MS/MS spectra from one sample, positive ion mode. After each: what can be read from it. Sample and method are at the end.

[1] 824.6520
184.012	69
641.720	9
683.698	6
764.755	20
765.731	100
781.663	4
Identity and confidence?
Best ion formula, uncertain: C48H91NO7P+. This scan alone may not settle the call. Much of the strong signal is not assigned to this ion. Observed at 65.9 min.

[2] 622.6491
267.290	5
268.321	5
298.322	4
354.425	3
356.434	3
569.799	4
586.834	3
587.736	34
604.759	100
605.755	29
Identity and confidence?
Likely inorganic or metal-containing ion. Observed at 66.1 min.

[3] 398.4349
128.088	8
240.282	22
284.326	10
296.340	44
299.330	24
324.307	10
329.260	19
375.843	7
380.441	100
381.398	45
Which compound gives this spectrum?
Ion formula C26H56NO+; adduct and structure open. This scan alone may not settle the call. Much of the strong signal is not assigned to this ion. Observed at 66.2 min.

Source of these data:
Organism or sample type: Homo sapiens
MS platform: LTQ Orbitrap Velos
Treatment: icMERS-CoV infection
Time: 12 h
Material: primary lung fibroblasts
Method: lipidomics LC-MS/MS, positive mode, HSS T3, LTQ Orbitrap Velos
Title: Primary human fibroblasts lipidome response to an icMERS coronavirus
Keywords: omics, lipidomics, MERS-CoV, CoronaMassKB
